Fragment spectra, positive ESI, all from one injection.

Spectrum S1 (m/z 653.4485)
above 15% of base peak: [86.0971 [C5H12N+] / 100.1126 [C6H14N+] / 625.4538 [C33H61N4O7+]]
below 15%: [58.0660 [C3H8N+] / 154.1585 / 228.1600 [C12H22NO3+] / 285.2170 [C15H29N2O3+] / 313.2476 / 341.2435 [C18H33N2O4+] / 472.3385 [C24H46N3O6+] / 653.4474 [precursor]]
Assignment: [M+H]+ of C34H60N4O8; a weak lead is Sporidesmolide II, CCC(C)C1N=C(O)C(C(C)C)OC(=O)C(CC(C)C)N(C)C(=O)C(C(C)C)N=C(O)C(C(C)C)OC(=O)C(CC(C)C)N=C1O or something close to it. CE 27.5.
Possible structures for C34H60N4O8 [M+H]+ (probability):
- Sporidesmolide II, CCC(C)C1N=C(O)C(C(C)C)OC(=O)C(CC(C)C)N(C)C(=O)C(C(C)C)N=C(O)C(C(C)C)OC(=O)C(CC(C)C)N=C1O 61%
- CC(C)CC1NC(=O)C(C(C)C)NC(=O)C(C(C)C)OC(=O)C(CC(C)C)N(C)C(=O)C(C(C)C)NC(=O)C(CC(C)C)OC1=O 8%
- none of these 31%

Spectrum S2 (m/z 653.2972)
above 15% of base peak: [465.2287 / 503.2441 / 535.2710 / 579.2610 [C34H35N4O5+] / 621.2705 [C36H37N4O6+] / 653.2971 [precursor]]
below 15%: [391.1933 [C26H23N4+] / 405.2067 [C26H29O4+] / 406.2147 / 420.2289 [C25H30N3O3+] / 421.2393 / 433.2025 / 479.2444 / 480.2550 [C32H34NO3+] / 488.2219 / 507.2783 / 551.2668 [C33H35N4O4+] / 594.2839 [C35H38N4O5+•]]
Assignment: C37H41N4O7+; most likely C37H40N4O7 as [M+H]+. No structure assigned. CE 27.5.
Possible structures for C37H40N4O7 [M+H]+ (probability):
- C=Cc1c2[nH]c(c1C)C=C1N=C(C(=C(O)C(=O)OC)C3=NC(=CC4=NC(=C2)C(C)=C4CC)C(C)=C3C(=O)OC)C(CCC(=O)OC)C1C 7%
- C=Cc1c(C)c2cc3nc(c4c5nc(cc6[nH]c(cc1[nH]2)c(C)c6CC)C(C)=C5C(=O)OC4(OC)C(=O)OC)C(CCC(=O)OC)C3C 4%
- none of these 89%

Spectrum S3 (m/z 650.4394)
above 15% of base peak: [86.0971 [C5H12N+] / 125.0001 [C2H6O4P+] / 184.0735 [C5H15NO4P+]]
below 15%: [60.0817 [C3H10N+] / 71.0738 / 650.4391 [precursor]]
Assignment: Probably PC 25:1;O, C33H65NO9P, as [M]+. CE 27.5.

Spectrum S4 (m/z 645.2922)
above 15% of base peak: [122.0967 [C8H12N+] / 146.0600 [C9H8NO+] / 148.0756 [C9H10NO+] / 164.1071 [C10H14NO+] / 263.1184 [C17H15N2O+] / 279.1128 [C17H15N2O2+] / 293.1281 / 297.1239 [C17H17N2O3+] / 309.1234 [C18H17N2O3+] / 337.1182 [C19H17N2O4+] / 339.1335 / 369.1440 [C17H23NO8+•] / 446.2076 [C26H28N3O4+] / 478.2342 [C27H32N3O5+] / 488.2186 [C28H30N3O5+] / 595.2552 [C34H35N4O6+] / 613.2657 [C34H37N4O7+] / 645.2898 [precursor]]
Assignment: C35H41N4O8+; most likely C35H40N4O8 as [M+H]+. No structure assigned. Class: Tetrapyrroles and derivatives. CE 27.5.
Possible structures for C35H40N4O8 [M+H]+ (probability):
- C=CC1=C(C)C(Cc2[nH]c(C3c4[nH]c(Cc5[nH]c(C=O)c(C)c5CCO)c(C)c4C(=O)C3C(=O)OC)c(CCC(=O)O)c2C)NC1=O 31%
- C=CC1C(=O)NC(Cc2[nH]c(C3c4[nH]c(Cc5[nH]c(C=O)c(C)c5CCO)c(C)c4C(=O)C3C(=O)OC)c(CCC(=O)O)c2C)=C1C 17%
- C=CC1=C(C)C(CC2=NC(=C3c4[nH]c(Cc5[nH]c(C=O)c(C)c5CCO)c(C)c4C(=O)C3C(=O)OC)C(CCC(=O)O)C2C)NC1=O 7%
- none of these 45%

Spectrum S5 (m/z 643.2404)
above 15% of base peak: [441.1935 / 453.1539 / 467.1715 / 468.1797 / 555.2245 [C31H31N4O6+] / 583.2193 [C32H31N4O7+] / 643.2399 [precursor]]
below 15%: [411.1459 / 412.1530 / 425.1634 / 426.1706 [C27H24NO4+] / 439.1362 / 440.1907 / 454.1604 [C23H24N3O7+] / 469.1888 [C27H25N4O4+] / 481.1471 / 496.1725 [C25H26N3O8+] / 615.2452 [C33H35N4O8+]]
Assignment: C34H35N4O9+; most likely C34H34N4O9 as [M+H]+. No structure assigned. CE 27.5.

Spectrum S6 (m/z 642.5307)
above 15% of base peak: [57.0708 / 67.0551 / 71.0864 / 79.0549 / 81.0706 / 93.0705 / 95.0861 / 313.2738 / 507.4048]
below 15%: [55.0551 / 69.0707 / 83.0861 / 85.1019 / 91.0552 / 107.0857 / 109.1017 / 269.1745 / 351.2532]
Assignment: Low-mass fragments fit 109.1017 C8H13+, 107.0857 C8H11+, 95.0861 C7H11+, 93.0705 C7H9+, 85.1019 C6H13+, 83.0861 C6H11+, 81.0706 C6H9+, 79.0549 C6H7+. CE 27.5.

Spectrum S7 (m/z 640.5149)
above 15% of base peak: [55.0551 [C4H7+] / 57.0708 [C4H9+] / 67.0551 [C5H7+] / 69.0707 [C5H9+] / 71.0863 [C5H11+] / 79.0549 [C6H7+] / 81.0706 [C6H9+] / 83.0862 [C6H11+] / 91.0549 [C7H7+] / 93.0704 [C7H9+] / 95.0861 [C7H11+] / 105.0703 [C8H9+] / 107.0859 [C8H11+] / 269.1752 [C15H25O4+] / 275.2012 [C18H27O2+] / 313.2738 [C19H37O3+] / 349.2380 [C21H33O4+] / 507.4052 [C31H55O5+]]
Assignment: C37H70NO7+; most likely C37H66O7 as [M+NH4]+. No structure assigned. CE 27.5.

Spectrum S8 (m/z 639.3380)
above 15% of base peak: [67.0551 [C5H7+] / 79.0549 [C6H7+] / 81.0342 [C5H5O+] / 81.0706 [C6H9+] / 83.0499 [C5H7O+] / 83.0862 [C6H11+] / 85.0291 [C4H5O2+] / 91.0548 [C7H7+] / 93.0705 [C7H9+] / 95.0497 [C6H7O+] / 105.0704 [C8H9+] / 109.0288 [C6H5O2+] / 119.0858 [C9H11+] / 147.1170 [C11H15+] / 193.1225 [C12H17O2+] / 211.1329 [C12H19O3+] / 267.1592 [C15H23O4+] / 639.3377 [precursor]]
Assignment: Best ion formula, uncertain: C33H51O12+. CE 27.5.

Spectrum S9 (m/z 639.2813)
above 15% of base peak: [579.2601 [C34H35N4O5+] / 639.2819 [precursor]]
below 15%: [405.1711 / 407.2264 [C29H29NO+•] / 419.1826 [C21H27N2O7+] / 420.1960 [C29H26NO2+] / 421.2022 / 433.2031 / 434.2114 / 435.2202 / 449.1965 [C27H29O6+] / 463.2155 / 492.2137 [C27H30N3O6+] / 493.2202 / 505.2263 / 521.2566 / 565.2467 [C33H33N4O5+] / 607.2559 [C35H35N4O6+]]
Assignment: Best ion formula, uncertain: C36H39N4O7+. CE 27.5.
Possible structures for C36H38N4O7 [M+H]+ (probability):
- CCC1=C(C)C2=NC1=CC1=NC3=C(C4=NC(=CC5=NC(=C2)C(C)=C5C)C(C)C4CCC(=O)OC)C(OC)(C(=O)OC)OC(=O)C3=C1C (in silico) 6%
- C=CC1=C(C)C2=CC3=NC(=C(C)C3=CO)C=C3NC(=C(CC(=O)OC)C4=NC(=CC1=N2)C(C)=C4C(=O)OC)C(CCC(=O)OC)C3C 4%
- none of these 90%

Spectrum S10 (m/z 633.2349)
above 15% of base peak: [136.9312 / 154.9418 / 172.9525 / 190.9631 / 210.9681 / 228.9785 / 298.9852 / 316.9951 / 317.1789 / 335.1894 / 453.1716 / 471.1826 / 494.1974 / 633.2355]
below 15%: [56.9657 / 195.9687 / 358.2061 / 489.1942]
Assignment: Mass differences fit C6H10O5 to 471.1826, C6H12O6 to 453.1716. CE 27.5.

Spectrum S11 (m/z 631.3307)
above 15% of base peak: [587.3398 [C28H52NaO11+] / 631.3306 [precursor]]
below 15%: [70.8872 / 71.0498 [C4H7O+] / 81.0705 [C6H9+] / 85.0290 [C4H5O2+] / 93.0704 [C7H9+] / 97.0654 [C6H9O+] / 98.9759 / 259.0976 [C15H15O4+] / 335.2424 / 383.2763 / 390.1729 / 527.3151 / 539.3198 [C27H48NaO9+] / 545.3296 [C26H50NaO10+] / 569.3290 / 613.3184]
Assignment: C29H52NaO13+; most likely C29H52O13 as [M+Na]+. No structure assigned. CE 27.5.

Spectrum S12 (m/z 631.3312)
above 15% of base peak: [587.3408 [C28H52NaO11+] / 631.3310 [precursor]]
below 15%: [69.0708 [C5H9+] / 81.0707 [C6H9+] / 85.0290 [C4H5O2+] / 87.0447 [C4H7O2+] / 95.0861 / 97.0654 [C6H9O+] / 133.1016 / 163.0396 [C9H7O3+] / 335.2430 [C17H35O6+] / 365.2639 / 383.2764 / 425.2876 [C22H42NaO6+] / 527.3135 / 545.3290 / 569.3307 [C28H50NaO10+] / 613.3152]
Assignment: C29H52NaO13+; most likely C29H52O13 as [M+Na]+. No structure assigned. CE 27.5.

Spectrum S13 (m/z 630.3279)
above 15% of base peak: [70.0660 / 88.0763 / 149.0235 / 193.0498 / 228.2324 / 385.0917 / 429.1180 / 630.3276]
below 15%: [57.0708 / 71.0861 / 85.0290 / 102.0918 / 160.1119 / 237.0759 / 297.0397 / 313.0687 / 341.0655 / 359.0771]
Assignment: Formula candidates: C34H48NO10+ (score 0.65, explains 85%). If C34H48NO10+: fragment formulas: 429.1180 C22H21O9+, 385.0917 C20H17O8+, 359.0771 C18H15O8+, 341.0655 C18H13O7+, 297.0397 C16H9O6+, 237.0759 C12H13O5+, 228.2324 C14H30NO+, 193.0498 C10H9O4+, 160.1119 C11H14N+, 149.0235 C8H5O3+, 85.0290 C4H5O2+, 71.0861 C5H11+, 57.0708 C4H9+. CE 27.5.

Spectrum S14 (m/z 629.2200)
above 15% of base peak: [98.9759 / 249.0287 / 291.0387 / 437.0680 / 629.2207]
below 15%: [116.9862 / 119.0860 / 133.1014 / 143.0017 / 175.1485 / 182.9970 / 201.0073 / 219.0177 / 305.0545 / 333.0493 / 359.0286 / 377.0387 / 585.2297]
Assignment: Low-mass fragments fit 133.1014 C10H13+, 119.0860 C9H11+. CE 27.5.

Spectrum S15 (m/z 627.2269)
above 15% of base peak: [583.2367 [C26H40NaO13+] / 627.2263 [precursor]]
below 15%: [69.0343 [C4H5O+] / 70.0659 / 85.0291 [C4H5O2+] / 91.0550 [C7H7+] / 97.0288 [C5H5O2+] / 98.9759 / 203.0404 [C4H11O9+] / 219.0185 / 275.0621 [C7H15O11+] / 287.0553 [C15H11O6+] / 317.0847 [C11H18NaO9+] / 359.0944 / 377.1067 [C13H22NaO11+] / 403.0856 [C14H20NaO12+] / 541.2245 / 565.2234]
Assignment: Best ion formula, uncertain: C27H40NaO15+. CE 27.5.

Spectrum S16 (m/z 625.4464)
above 15% of base peak: [67.0551 [C5H7+] / 69.0707 [C5H9+] / 79.0550 [C6H7+] / 81.0706 [C6H9+] / 91.0549 [C7H7+] / 93.0705 [C7H9+] / 95.0861 [C7H11+] / 97.0654 [C6H9O+] / 105.0704 [C8H9+] / 119.0859 [C9H11+] / 131.0857 [C10H11+] / 133.1013 [C10H13+] / 145.1013 [C11H13+] / 159.1171 [C12H15+] / 275.2012 [C18H27O2+] / 527.3735 [C33H51O5+] / 607.4360 [C39H59O5+] / 625.4479 [precursor]]
Assignment: Best ion formula, uncertain: C39H61O6+. CE 27.5.

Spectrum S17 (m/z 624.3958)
above 15% of base peak: [67.0551 [C5H7+] / 79.0550 [C6H7+] / 81.0706 [C6H9+] / 93.0705 [C7H9+] / 94.0657 [C6H8N+] / 95.0861 [C7H11+] / 122.0967 [C8H12N+] / 123.0807 [C8H11O+] / 128.1072 [C7H14NO+] / 140.1070 [C8H14NO+] / 141.0910 [C8H13O2+] / 408.3110 / 426.3215 [C24H44NO5+]]
below 15%: [105.0703 [C8H9+] / 110.0970 [C7H12N+] / 111.0808 [C7H11O+] / 390.3000 / 444.3327 [C24H46NO6+]]
Assignment: Best ion formula, uncertain: C30H58NO12+. CE 27.5.

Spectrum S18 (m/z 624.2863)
above 15% of base peak: [69.0343 [C4H5O+] / 83.0499 [C5H7O+] / 85.0291 [C4H5O2+] / 97.0290 [C5H5O2+] / 105.0187 [C3H5O4+] / 107.0860 [C8H11+] / 109.1016 [C8H13+] / 127.0392 [C6H7O3+] / 133.1014 [C10H13+] / 167.1432 [C11H19O+] / 173.1328 [C13H17+] / 191.1432 [C13H19O+] / 209.1538 [C13H21O2+] / 227.1645 [C13H23O3+]]
below 15%: [87.0083 [C3H3O3+] / 109.0653 [C7H9O+] / 121.1014 [C9H13+] / 151.1120 [C10H15O+]]
Assignment: [M+NH4]+ of C27H42O15; a weak lead is CC(CCC1C(CO)=CC(=O)CC1(C)C)OC1OC(COC(=O)CC(=O)O)C(O)C(O)C1OC1OCC(O)(CO)C1O or something close to it. CE 27.5.
Possible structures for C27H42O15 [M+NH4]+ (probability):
- CC(CCC1C(CO)=CC(=O)CC1(C)C)OC1OC(COC(=O)CC(=O)O)C(O)C(O)C1OC1OCC(O)(CO)C1O 23%
- none of these 77%

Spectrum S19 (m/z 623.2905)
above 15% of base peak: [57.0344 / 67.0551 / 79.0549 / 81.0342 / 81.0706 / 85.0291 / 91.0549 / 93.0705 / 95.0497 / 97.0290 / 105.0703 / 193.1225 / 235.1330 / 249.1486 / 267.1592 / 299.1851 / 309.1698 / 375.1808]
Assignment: Formula candidates: C28H47O15+ (score 0.78, explains 84%). If right, neutral C28H46O15, [M+H]+. If C28H47O15+: assigned ions: 309.1698 C17H25O5+, 299.1851 C16H27O5+, 267.1592 C15H23O4+, 249.1486 C15H21O3+, 235.1330 C14H19O3+, 193.1225 C12H17O2+, 105.0703 C8H9+, 97.0290 C5H5O2+, 95.0497 C6H7O+, 93.0705 C7H9+, 91.0549 C7H7+, 85.0291 C4H5O2+, 81.0706 C6H9+, 81.0342 C5H5O+, 79.0549 C6H7+, 67.0551 C5H7+, 57.0344 C3H5O+. Mass differences fit C12H20O10 to 299.1851. CE 27.5.

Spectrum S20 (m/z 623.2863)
above 15% of base peak: [623.2866 [precursor]]
below 15%: [405.2091 [C27H25N4+] / 417.2084 / 419.2271 / 431.1846 [C25H25N3O4+•] / 433.2026 / 444.1950 / 445.1997 [C26H27N3O4+•] / 446.2104 / 447.2200 [C29H27N4O+] / 458.2089 [C27H28N3O4+] / 459.2181 / 460.2310 / 518.2339 [C34H32NO4+] / 533.2545 [C33H33N4O3+] / 545.2540 [C31H35N3O6+•] / 563.2656 [C34H35N4O4+] / 605.2748]
Assignment: Best ion formula, uncertain: C36H39N4O6+. CE 27.5.

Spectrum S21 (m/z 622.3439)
above 15% of base peak: [70.0660 [C4H8N+] / 88.0764 [C4H10NO+] / 338.2691 [C20H36NO3+] / 356.2797 [C20H38NO4+] / 374.2904 [C20H40NO5+]]
below 15%: [67.0551 [C5H7+] / 72.0816 [C4H10N+] / 81.0706 [C6H9+] / 85.0291 / 86.0608 / 93.0706 [C7H9+] / 95.0861 [C7H11+] / 107.0861 / 109.1017 [C8H13+] / 114.0554 [C5H8NO2+] / 229.1548 / 320.2588 [C20H34NO2+]]
Assignment: Best ion formula, uncertain: C29H52NO13+. CE 27.5.

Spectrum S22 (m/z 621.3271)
above 15% of base peak: [55.0551 [C4H7+] / 67.0551 [C5H7+] / 79.0550 [C6H7+] / 81.0342 [C5H5O+] / 81.0706 [C6H9+] / 83.0863 [C6H11+] / 85.0292 [C4H5O2+] / 91.0549 [C7H7+] / 93.0705 [C7H9+] / 95.0498 [C6H7O+] / 95.0862 [C7H11+] / 105.0704 [C8H9+] / 109.0289 [C6H5O2+] / 119.0859 [C9H11+] / 147.1170 [C11H15+] / 193.1226 [C12H17O2+] / 211.1330 [C12H19O3+] / 621.3277 [precursor]]
Assignment: Best ion formula, uncertain: C33H49O11+. CE 27.5.

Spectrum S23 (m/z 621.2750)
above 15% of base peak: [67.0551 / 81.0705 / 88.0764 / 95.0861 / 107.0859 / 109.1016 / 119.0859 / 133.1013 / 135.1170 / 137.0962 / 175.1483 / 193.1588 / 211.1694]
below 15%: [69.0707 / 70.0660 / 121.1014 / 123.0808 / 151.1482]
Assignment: Low-mass fragments fit 151.1482 C11H19+, 137.0962 C9H13O+, 135.1170 C10H15+, 133.1013 C10H13+, 123.0808 C8H11O+, 121.1014 C9H13+, 119.0859 C9H11+, 109.1016 C8H13+, 107.0859 C8H11+, 95.0861 C7H11+, 88.0764 C4H10NO+, 81.0705 C6H9+. CE 27.5.

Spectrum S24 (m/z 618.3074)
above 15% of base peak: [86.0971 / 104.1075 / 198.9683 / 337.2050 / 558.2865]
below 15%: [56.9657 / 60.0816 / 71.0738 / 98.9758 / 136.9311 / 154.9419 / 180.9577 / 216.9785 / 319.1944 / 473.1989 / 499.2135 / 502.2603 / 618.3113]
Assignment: Formula candidates: C31H49NNaO8S+ (score 0.12, explains 75%). Mass differences fit C2H4O2 to 558.2865. Low-mass fragments fit 104.1075 C5H14NO+, 86.0971 C5H12N+. Possible markers: 104.1075 (choline), 86.0971 (leucine or isoleucine immonium). CE 27.5.

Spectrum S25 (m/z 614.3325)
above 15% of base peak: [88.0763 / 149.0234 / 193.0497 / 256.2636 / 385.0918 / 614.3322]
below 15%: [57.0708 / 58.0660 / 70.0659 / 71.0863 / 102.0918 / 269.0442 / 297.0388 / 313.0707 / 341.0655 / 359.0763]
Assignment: Formula candidates: C34H48NO9+ (score 0.72, explains 80%). If C34H48NO9+: peaks explained: 385.0918 C20H17O8+, 359.0763 C18H15O8+, 341.0655 C18H13O7+, 313.0707 C17H13O6+, 256.2636 C16H34NO+, 193.0497 C10H9O4+, 149.0234 C8H5O3+, 71.0863 C5H11+, 57.0708 C4H9+. CE 27.5.

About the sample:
Species named by the depositors: Calystegia hederacea
Instrument: Q Exactive
Title: Reference metabolome of Calystegia hederacea, several tissues, redundant spectra removed
